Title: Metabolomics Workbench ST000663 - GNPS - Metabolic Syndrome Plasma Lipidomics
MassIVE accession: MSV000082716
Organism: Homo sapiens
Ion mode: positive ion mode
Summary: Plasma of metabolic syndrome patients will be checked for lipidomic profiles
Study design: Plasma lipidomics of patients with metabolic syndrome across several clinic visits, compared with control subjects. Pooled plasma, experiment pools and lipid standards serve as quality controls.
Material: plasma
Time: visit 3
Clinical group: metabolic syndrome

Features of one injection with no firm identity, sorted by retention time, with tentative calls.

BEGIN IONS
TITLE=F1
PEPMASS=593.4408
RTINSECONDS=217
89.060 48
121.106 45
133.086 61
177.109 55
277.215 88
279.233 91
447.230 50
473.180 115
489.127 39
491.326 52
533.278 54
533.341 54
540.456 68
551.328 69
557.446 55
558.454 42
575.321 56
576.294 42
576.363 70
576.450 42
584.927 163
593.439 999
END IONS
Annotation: Low-mass fragments fit 133.086 C6H13O3+, 89.060 C4H9O2+. Possible markers: 133.086 (polyethylene glycol unit), 89.060 (polyethylene glycol unit). Formula: undetermined. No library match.

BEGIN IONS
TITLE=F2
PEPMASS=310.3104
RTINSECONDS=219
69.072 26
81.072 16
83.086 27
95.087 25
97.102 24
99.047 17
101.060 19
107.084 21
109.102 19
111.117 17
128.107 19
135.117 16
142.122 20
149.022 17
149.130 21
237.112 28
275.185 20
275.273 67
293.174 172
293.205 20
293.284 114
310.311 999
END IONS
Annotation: Composition C20H40NO+; not identified further.

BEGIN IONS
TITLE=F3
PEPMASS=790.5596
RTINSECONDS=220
184.073 147 C5H15NO4P+
359.120 8
400.239 5
605.548 9 C39H73O4+
650.439 15 C33H65NO9P+
690.471 12 C36H69NO9P+
730.382 8
730.471 8
754.549 9
772.545 101 C42H79NO9P+ (H2O lost)
787.999 5
788.063 6
790.557 999 precursor
END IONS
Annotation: Best ion formula, uncertain: C42H81NO10P+. Estimated probability 0.90.

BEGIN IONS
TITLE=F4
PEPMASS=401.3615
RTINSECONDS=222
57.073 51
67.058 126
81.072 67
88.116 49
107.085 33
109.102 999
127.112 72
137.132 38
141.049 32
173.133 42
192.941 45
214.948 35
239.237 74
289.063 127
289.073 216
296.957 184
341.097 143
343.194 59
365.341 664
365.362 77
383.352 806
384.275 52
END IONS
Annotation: Mass differences fit H2O to 383.352, 2 H2O to 365.341. Candidate ion formulas, none certain: C24H49O4+, score 0.95. The first would be C24H48O4 as [M+H]+. Assuming C24H49O4+: fragments: 383.352 C24H47O3+, 365.341 C24H45O2+, 239.237 C16H31O+, 173.133 C13H17+, 127.112 C8H15O+, 109.102 C8H13+. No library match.

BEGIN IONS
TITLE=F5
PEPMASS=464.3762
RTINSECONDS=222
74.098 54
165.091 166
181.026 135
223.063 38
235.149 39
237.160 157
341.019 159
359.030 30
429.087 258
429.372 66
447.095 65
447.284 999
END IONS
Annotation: Likely siloxane background ion. Estimated probability 0.95.

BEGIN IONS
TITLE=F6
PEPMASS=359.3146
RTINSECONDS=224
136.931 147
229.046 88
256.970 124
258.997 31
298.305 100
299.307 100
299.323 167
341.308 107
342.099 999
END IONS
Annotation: Composition C21H43O4+; not identified further. This scan alone may not settle the call. Some main peaks are unassigned, so the spectrum may be mixed.

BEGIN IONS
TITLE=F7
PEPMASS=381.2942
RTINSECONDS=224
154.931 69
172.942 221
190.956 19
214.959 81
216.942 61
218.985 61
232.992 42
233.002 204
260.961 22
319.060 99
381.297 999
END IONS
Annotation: Best ion formula, uncertain: C21H42NaO4+. This ion alone may not settle the call.

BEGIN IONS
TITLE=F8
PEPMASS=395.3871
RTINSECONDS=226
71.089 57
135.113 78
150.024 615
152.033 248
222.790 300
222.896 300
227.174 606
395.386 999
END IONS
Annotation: Best ion formula, uncertain: C26H51O2+. This scan alone may not settle the call.

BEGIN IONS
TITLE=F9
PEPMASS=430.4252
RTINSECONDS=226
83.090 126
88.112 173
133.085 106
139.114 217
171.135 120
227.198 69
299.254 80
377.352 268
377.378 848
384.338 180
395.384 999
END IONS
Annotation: Best ion formula, uncertain: C26H56NO3+. This scan alone may not settle the call.

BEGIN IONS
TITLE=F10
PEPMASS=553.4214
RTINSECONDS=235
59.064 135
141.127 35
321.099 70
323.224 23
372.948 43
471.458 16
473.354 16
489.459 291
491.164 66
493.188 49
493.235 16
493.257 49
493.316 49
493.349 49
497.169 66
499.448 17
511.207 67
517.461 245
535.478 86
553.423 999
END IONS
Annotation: Best ion formula, uncertain: C31H57N2O6+. This ion alone may not settle the call.

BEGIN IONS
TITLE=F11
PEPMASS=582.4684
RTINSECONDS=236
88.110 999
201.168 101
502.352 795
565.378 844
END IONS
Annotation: Best ion formula, uncertain: C34H64NO6+. This scan alone may not settle the call.

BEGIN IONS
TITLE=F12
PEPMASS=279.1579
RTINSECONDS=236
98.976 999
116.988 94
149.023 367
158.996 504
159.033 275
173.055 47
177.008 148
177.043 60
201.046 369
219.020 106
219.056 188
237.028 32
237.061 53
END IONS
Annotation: Likely calcium adduct ion: CaC10H27N2O4+. Estimated probability 0.73.

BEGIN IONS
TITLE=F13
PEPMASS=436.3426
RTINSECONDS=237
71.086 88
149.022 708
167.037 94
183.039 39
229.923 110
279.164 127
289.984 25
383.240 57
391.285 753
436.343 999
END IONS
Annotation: Best ion formula, uncertain: C26H46NO4+. This scan alone may not settle the call.

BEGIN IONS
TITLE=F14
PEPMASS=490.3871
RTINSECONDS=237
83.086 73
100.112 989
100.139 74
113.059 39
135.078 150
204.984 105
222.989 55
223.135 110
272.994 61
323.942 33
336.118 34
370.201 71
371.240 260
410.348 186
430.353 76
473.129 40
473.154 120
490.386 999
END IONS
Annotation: Low-mass fragments fit 100.112 C6H14N+, 83.086 C6H11+. Formula: undetermined. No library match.

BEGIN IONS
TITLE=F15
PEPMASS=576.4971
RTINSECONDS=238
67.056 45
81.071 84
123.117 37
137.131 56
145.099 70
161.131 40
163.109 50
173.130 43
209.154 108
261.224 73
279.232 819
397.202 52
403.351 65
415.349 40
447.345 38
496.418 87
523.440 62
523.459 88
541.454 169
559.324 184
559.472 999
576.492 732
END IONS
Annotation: Mass differences fit NH3 to 559.472. Candidate ion formulas, none certain: C36H66NO4+, score 0.68. The first would be C36H62O4 as [M+NH4]+. Assuming C36H66NO4+: main product ions: 559.472 C36H63O4+, 279.232 C18H31O2+, 209.154 C13H21O2+. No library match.

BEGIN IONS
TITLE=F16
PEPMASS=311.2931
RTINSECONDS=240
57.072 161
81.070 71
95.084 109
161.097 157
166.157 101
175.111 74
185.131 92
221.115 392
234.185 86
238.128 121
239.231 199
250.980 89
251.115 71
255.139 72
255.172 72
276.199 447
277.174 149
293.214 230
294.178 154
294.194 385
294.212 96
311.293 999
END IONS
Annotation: Best ion formula, uncertain: C20H39O2+.

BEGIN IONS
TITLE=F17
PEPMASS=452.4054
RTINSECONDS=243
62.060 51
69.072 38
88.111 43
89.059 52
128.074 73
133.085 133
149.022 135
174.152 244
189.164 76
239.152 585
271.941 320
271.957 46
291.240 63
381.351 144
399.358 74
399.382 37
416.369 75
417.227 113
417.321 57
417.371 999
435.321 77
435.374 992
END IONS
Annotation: Mass differences fit H2O + NH3 to 417.371. Low-mass fragments fit 89.059 C4H9O2+, 62.060 C2H8NO+. Formula: undetermined. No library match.

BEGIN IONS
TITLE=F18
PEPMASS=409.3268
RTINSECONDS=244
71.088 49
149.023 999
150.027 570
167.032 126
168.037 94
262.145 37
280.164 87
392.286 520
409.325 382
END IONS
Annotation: Composition C23H46NaO4+; not identified further. This ion alone may not settle the call.

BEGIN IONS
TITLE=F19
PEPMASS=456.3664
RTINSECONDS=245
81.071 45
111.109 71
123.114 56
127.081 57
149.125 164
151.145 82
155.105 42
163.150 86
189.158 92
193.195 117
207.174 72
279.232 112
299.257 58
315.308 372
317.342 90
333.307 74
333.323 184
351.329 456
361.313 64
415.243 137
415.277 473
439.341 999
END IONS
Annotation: Composition C26H50NO5+; not identified further. This scan alone may not settle the call.

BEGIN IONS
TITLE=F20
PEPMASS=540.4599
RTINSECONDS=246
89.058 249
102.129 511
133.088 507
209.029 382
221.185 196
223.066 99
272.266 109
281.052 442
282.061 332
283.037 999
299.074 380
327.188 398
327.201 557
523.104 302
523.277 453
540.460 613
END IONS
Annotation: Best ion formula, uncertain: C32H62NO5+. This spectrum alone may not be enough to confirm it.

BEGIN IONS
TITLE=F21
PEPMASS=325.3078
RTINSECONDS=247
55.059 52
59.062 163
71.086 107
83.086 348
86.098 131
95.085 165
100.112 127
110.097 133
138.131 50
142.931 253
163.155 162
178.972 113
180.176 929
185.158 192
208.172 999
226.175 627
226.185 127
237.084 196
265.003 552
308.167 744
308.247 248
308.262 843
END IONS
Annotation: Low-mass fragments fit 110.097 C7H12N+, 100.112 C6H14N+, 95.085 C7H11+, 83.086 C6H11+, 71.086 C5H11+. Formula: undetermined. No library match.

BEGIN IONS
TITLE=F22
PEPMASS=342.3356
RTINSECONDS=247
57.072 80
71.087 55
107.087 64
121.104 61
135.117 66 C10H15+
139.112 83 C9H15O+
143.109 71
149.129 61
163.146 71
185.153 60 C11H21O2+
213.185 102 C13H25O2+
223.208 62
227.198 128
237.220 96
241.216 57 C15H29O2+
269.248 96 C17H33O2+ (C4H11N lost)
289.288 78 C21H37+ (2 H2O + NH3 lost)
301.138 75
307.298 230 C21H39O+ (H2O + NH3 lost)
325.174 55
325.308 999 C21H41O2+ (NH3 lost)
342.332 222
END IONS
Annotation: Best ion formula, uncertain: C21H44NO2+. Estimated probability 0.88.
